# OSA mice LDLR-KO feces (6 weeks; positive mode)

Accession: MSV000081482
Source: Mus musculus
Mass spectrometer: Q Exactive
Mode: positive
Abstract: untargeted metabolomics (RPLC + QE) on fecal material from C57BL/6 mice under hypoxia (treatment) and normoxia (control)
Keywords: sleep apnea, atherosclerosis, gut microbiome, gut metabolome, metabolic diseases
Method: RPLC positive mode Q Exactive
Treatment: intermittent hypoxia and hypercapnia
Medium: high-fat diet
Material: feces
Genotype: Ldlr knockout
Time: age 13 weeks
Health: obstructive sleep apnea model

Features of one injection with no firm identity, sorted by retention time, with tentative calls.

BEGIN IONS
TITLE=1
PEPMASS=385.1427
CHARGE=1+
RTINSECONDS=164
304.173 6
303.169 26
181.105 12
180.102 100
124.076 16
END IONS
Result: Ranked ion formulas (unconfirmed): C17H25N2O6S+, score 0.22.

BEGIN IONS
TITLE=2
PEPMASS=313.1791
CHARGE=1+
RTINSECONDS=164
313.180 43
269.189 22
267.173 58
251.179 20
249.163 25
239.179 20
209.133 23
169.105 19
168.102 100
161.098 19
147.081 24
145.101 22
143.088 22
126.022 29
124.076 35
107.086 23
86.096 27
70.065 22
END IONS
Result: Precursor loses CO2 to 269.189, CH2O2 to 267.173, CH2O2 + H2O to 249.163, C2H2O3 to 239.179. By mass alone: 145.101 C11H13+, 107.086 C8H11+, 86.096 C5H12N+, 70.065 C4H8N+. Commonly read as 86.096 (leucine or isoleucine immonium), 70.065 (proline immonium), though other structures fit.

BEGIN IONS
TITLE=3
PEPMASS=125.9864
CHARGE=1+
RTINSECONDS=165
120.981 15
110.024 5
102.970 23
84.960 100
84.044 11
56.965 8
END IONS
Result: Likely calcium adduct ion: CaC3H4NO2+.

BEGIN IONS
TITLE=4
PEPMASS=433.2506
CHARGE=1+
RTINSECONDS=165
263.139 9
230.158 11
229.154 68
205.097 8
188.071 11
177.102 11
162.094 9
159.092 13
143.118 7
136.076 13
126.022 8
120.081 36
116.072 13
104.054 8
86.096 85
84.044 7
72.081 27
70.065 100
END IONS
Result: By mass alone: 159.092 C10H11N2+, 120.081 C8H10N+, 86.096 C5H12N+, 84.044 C4H6NO+, 72.081 C4H10N+, 70.065 C4H8N+. Commonly read as 120.081 (phenylalanine immonium), 86.096 (leucine or isoleucine immonium), 70.065 (proline immonium), though other structures fit. Ranked ion formulas (unconfirmed): C24H37N2O3S+, score 0.14.

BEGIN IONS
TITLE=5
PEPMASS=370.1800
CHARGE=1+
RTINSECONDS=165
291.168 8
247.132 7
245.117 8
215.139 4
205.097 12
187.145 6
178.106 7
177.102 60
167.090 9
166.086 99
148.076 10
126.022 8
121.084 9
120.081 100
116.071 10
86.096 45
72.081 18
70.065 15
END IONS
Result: By mass alone: 120.081 C8H10N+, 116.071 C5H10NO2+, 86.096 C5H12N+, 72.081 C4H10N+, 70.065 C4H8N+. Commonly read as 120.081 (phenylalanine immonium), 86.096 (leucine or isoleucine immonium), 70.065 (proline immonium), though other structures fit. Ranked ion formulas (unconfirmed): C17H28N3O4S+, score 0.12.

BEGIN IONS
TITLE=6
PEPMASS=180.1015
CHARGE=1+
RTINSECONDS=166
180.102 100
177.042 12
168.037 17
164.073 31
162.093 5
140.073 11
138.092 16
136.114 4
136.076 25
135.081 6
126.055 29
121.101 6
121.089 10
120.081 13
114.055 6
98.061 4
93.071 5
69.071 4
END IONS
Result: Composition C10H14NO2+; not identified further.
Annotated peaks: m/z 69.071 C5H9+; m/z 93.071 C7H9+ loss of C3H5NO2; m/z 98.061 C5H8NO+ loss of C5H6O; m/z 114.055 C5H8NO2+ loss of C5H6; m/z 120.081 C8H10N+ loss of C2H4O2; m/z 121.089 C8H11N+•; m/z 121.101 C9H13+ loss of CHNO2; m/z 126.055 C6H8NO2+ loss of C4H6; m/z 135.081 C9H11O+ loss of CH3NO; m/z 136.076 C8H10NO+ loss of C2H4O; m/z 138.092 C8H12NO+ loss of C2H2O; m/z 180.102 C10H14NO2+ (precursor)

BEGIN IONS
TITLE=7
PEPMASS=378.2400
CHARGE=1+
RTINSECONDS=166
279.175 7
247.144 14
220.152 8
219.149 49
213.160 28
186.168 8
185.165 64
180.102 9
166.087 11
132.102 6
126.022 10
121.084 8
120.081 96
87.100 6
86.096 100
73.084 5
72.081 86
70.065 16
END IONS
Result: [M+H]+ of C20H31N3O4; a weak lead is Val-Ile-Phe, CCC(C)C(NC(=O)C(N)C(C)C)C(=O)NC(Cc1ccccc1)C(=O)O or something close to it. Likely class: Polypeptides.
Annotated peaks: m/z 70.065 C4H8N+; m/z 72.081 C4H10N+; m/z 86.096 C5H12N+; m/z 120.081 C8H10N+; m/z 132.102 C6H14NO2+; m/z 166.087 C9H12NO2+; m/z 180.102 C10H14NO2+; m/z 185.165 C10H21N2O+; m/z 213.160 C11H21N2O2+; m/z 219.149 C13H19N2O+; m/z 247.144 C14H19N2O2+
Ranked candidates for C20H31N3O4 [M+H]+: Val-Leu-Phe, CC(C)CC(NC(=O)C(N)C(C)C)C(=O)NC(Cc1ccccc1)C(=O)O (0.19); Val-Ile-Phe, CCC(C)C(NC(=O)C(N)C(C)C)C(=O)NC(Cc1ccccc1)C(=O)O (0.08); something else (0.73)

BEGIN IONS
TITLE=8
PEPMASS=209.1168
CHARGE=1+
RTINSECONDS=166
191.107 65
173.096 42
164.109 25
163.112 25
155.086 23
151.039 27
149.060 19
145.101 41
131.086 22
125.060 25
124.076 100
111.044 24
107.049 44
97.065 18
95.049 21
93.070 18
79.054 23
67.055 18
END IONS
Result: Precursor loses H2O to 191.107, 2 H2O to 173.096, CH2O2 to 163.112, CH2O2 + H2O to 145.101. By mass alone: 145.101 C11H13+, 131.086 C10H11+, 93.070 C7H9+, 79.054 C6H7+, 67.055 C5H7+.

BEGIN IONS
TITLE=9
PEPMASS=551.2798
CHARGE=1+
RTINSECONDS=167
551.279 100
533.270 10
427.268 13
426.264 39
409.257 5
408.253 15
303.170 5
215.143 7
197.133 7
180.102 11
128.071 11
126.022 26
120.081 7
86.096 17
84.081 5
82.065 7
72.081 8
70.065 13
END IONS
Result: Precursor loses H2O to 533.270. By mass alone: 120.081 C8H10N+, 86.096 C5H12N+, 84.081 C5H10N+, 82.065 C5H8N+, 72.081 C4H10N+, 70.065 C4H8N+. Commonly read as 120.081 (phenylalanine immonium), 86.096 (leucine or isoleucine immonium), 70.065 (proline immonium), though other structures fit.

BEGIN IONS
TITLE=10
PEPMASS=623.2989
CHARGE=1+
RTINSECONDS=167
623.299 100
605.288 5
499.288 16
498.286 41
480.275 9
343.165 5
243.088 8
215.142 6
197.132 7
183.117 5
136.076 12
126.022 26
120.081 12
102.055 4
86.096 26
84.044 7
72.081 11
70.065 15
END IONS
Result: Precursor loses H2O to 605.288. By mass alone: 120.081 C8H10N+, 102.055 C4H8NO2+, 86.096 C5H12N+, 84.044 C4H6NO+, 72.081 C4H10N+, 70.065 C4H8N+. Commonly read as 120.081 (phenylalanine immonium), 86.096 (leucine or isoleucine immonium), 84.044 (glutamate or glutamine fragment), though other structures fit.

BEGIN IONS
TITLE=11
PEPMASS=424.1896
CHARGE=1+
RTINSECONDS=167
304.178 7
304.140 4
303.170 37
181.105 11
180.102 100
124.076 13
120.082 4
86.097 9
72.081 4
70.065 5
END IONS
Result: By mass alone: 86.097 C5H12N+, 70.065 C4H8N+.

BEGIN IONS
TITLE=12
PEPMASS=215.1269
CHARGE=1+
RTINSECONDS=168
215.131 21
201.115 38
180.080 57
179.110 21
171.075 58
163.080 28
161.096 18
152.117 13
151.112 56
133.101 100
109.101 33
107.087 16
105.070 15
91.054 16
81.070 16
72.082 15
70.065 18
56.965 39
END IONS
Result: Precursor loses 3 H2O to 161.096, CH2O2 + H2O to 151.112. By mass alone: 109.101 C8H13+, 81.070 C6H9+, 72.082 C4H10N+, 70.065 C4H8N+. Commonly read as 70.065 (proline immonium), though other structures fit.

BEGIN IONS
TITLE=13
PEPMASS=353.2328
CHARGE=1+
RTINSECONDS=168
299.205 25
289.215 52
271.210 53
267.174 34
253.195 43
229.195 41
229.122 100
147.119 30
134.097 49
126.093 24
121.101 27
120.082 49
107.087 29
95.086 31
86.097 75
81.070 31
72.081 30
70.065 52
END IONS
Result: Precursor loses CH2O2 + H2O to 289.215. By mass alone: 134.097 C9H12N+, 121.101 C9H13+, 95.086 C7H11+, 86.097 C5H12N+, 81.070 C6H9+, 72.081 C4H10N+, 70.065 C4H8N+. Commonly read as 86.097 (leucine or isoleucine immonium), 70.065 (proline immonium), though other structures fit.

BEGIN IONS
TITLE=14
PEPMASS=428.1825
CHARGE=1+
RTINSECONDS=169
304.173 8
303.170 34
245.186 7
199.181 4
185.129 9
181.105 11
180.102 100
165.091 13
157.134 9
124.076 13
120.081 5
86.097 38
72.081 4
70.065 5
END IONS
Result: By mass alone: 120.081 C8H10N+, 86.097 C5H12N+. Commonly read as 86.097 (leucine or isoleucine immonium), though other structures fit.

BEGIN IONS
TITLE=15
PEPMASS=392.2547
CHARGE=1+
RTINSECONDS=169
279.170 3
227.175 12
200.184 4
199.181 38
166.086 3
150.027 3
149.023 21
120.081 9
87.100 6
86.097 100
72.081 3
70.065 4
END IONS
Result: [M+H]+ of C21H33N3O4; a weak lead is Leu-Leu-Phe, CC(C)CC(N)C(=O)NC(CC(C)C)C(=O)NC(Cc1ccccc1)C(=O)O or something close to it. Likely class: Polypeptides.
Annotated peaks: m/z 86.097 C5H12N+; m/z 120.081 C8H10N+; m/z 149.023 C8H5O3+; m/z 199.181 C11H23N2O+; m/z 227.175 C12H23N2O2+
Ranked candidates for C21H33N3O4 [M+H]+: Leu-Leu-Phe, CC(C)CC(N)C(=O)NC(CC(C)C)C(=O)NC(Cc1ccccc1)C(=O)O (0.23); Leu-Ile-Phe, CCC(C)C(NC(=O)C(N)CC(C)C)C(=O)NC(Cc1ccccc1)C(=O)O (0.10); Ile-Leu-Phe, CCC(C)C(N)C(=O)NC(CC(C)C)C(=O)NC(Cc1ccccc1)C(=O)O (0.06); Ile-Ile-Phe, CCC(C)C(N)C(=O)NC(C(=O)NC(Cc1ccccc1)C(=O)O)C(C)CC (0.06); something else (0.55)

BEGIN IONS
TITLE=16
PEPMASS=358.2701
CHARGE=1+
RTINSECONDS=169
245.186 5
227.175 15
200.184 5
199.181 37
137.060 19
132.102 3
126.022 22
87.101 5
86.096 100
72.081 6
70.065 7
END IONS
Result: Ion C18H36N3O4+, likely [M+H]+ of C18H35N3O4; structure open.
Annotated peaks: m/z 70.065 C4H8N+; m/z 72.081 C4H10N+; m/z 86.096 C5H12N+; m/z 137.060 C8H9O2+; m/z 199.181 C11H23N2O+; m/z 227.175 C12H23N2O2+; m/z 245.186 C12H25N2O3+
Ranked candidates for C18H35N3O4 [M+H]+: Leu-leu-leu, CC(C)CC(N)C(=O)NC(CC(C)C)C(=O)NC(CC(C)C)C(=O)O (0.15); Ile-Ile-Ile, CCC(C)C(N)C(=O)NC(C(=O)NC(C(=O)O)C(C)CC)C(C)CC (0.04); something else (0.81)

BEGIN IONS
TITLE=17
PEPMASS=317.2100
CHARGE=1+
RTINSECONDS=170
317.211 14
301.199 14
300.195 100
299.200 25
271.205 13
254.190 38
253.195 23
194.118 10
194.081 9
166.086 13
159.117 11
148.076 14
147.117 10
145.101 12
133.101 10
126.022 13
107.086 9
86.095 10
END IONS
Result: Precursor loses H2O to 299.200, CH2O2 to 271.205, CH2O2 + H2O to 253.195. By mass alone: 159.117 C12H15+, 147.117 C11H15+, 145.101 C11H13+, 133.101 C10H13+, 107.086 C8H11+, 86.095 C5H12N+.

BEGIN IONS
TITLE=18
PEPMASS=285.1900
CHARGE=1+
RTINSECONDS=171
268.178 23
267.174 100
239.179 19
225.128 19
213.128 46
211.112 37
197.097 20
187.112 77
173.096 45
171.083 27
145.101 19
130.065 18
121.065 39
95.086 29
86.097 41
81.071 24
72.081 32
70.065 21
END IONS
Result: Likely calcium adduct ion: CaC18H29+.

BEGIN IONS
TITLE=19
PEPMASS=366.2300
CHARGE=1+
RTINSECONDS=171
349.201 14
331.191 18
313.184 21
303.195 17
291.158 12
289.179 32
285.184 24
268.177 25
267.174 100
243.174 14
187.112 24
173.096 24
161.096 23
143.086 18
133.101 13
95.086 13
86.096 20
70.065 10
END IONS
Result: Ion formula probably C20H32NO5+. This ion alone may not settle the call.
Annotated peaks: m/z 95.086 C7H11+; m/z 133.101 C10H13+; m/z 143.086 C11H11+; m/z 161.096 C11H13O+; m/z 173.096 C12H13O+; m/z 187.112 C13H15O+; m/z 243.174 C17H23O+; m/z 267.174 C19H23O+ loss of CH9NO4; m/z 285.184 C19H25O2+ loss of CH7NO3; m/z 289.179 C18H25O3+ loss of C2H7NO2; m/z 291.158 C17H23O4+ loss of C3H9NO; m/z 303.195 C19H27O3+ loss of CH5NO2; m/z 331.191 C20H27O4+ loss of H2O + NH3; m/z 349.201 C20H29O5+ loss of NH3

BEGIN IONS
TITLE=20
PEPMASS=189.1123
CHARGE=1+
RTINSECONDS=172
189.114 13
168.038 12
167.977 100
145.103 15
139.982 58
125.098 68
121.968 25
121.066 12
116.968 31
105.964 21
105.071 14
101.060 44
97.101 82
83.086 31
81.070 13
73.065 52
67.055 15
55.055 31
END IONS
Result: By mass alone: 97.101 C7H13+, 83.086 C6H11+, 81.070 C6H9+, 67.055 C5H7+, 55.055 C4H7+.

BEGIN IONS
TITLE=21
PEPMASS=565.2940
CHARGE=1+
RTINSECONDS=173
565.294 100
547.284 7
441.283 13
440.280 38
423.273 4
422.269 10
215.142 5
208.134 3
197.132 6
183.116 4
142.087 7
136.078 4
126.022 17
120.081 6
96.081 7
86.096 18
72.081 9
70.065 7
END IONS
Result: Precursor loses H2O to 547.284. By mass alone: 120.081 C8H10N+, 96.081 C6H10N+, 86.096 C5H12N+, 72.081 C4H10N+, 70.065 C4H8N+. Commonly read as 120.081 (phenylalanine immonium), 86.096 (leucine or isoleucine immonium), 70.065 (proline immonium), though other structures fit. Ranked ion formulas (unconfirmed): C29H45N2O7S+, score 0.15.

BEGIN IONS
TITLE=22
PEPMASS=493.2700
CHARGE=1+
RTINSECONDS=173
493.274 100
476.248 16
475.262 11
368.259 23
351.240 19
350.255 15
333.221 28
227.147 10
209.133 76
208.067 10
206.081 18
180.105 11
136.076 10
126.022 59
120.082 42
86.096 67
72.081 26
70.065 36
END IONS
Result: Precursor loses H2O to 475.262. By mass alone: 86.096 C5H12N+, 72.081 C4H10N+, 70.065 C4H8N+. Commonly read as 86.096 (leucine or isoleucine immonium), 70.065 (proline immonium), though other structures fit.

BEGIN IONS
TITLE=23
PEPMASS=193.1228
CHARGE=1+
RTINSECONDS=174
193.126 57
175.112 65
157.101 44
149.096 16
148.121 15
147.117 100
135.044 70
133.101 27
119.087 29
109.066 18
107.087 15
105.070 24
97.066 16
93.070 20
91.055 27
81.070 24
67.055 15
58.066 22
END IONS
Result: Precursor loses H2O to 175.112, 2 H2O to 157.101, CH2O2 to 147.117, C2H4O2 to 133.101. By mass alone: 147.117 C11H15+, 133.101 C10H13+, 105.070 C8H9+, 97.066 C6H9O+, 93.070 C7H9+, 91.055 C7H7+, 81.070 C6H9+, 67.055 C5H7+, 58.066 C3H8N+. Commonly read as 91.055 (benzyl or tropylium), though other structures fit.

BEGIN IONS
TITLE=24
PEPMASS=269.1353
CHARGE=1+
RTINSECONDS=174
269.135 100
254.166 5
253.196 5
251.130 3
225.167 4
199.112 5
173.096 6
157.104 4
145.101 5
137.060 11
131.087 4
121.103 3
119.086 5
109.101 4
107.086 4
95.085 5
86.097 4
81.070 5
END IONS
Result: By mass alone: 145.101 C11H13+, 119.086 C9H11+, 109.101 C8H13+, 107.086 C8H11+, 95.085 C7H11+, 81.070 C6H9+.

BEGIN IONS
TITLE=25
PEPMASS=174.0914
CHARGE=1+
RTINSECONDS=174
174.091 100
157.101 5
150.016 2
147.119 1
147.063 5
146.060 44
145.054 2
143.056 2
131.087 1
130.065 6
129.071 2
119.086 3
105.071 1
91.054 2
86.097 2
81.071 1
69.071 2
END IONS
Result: Ion C11H12NO+, likely [M+H]+ of C11H11NO; structure open.
Annotated peaks: m/z 91.054 C7H7+ loss of C4H5NO; m/z 119.086 C9H11+ loss of C2HNO; m/z 130.065 C9H8N+ loss of C2H4O; m/z 146.060 C9H8NO+ loss of C2H4; m/z 174.091 C11H12NO+ (precursor)
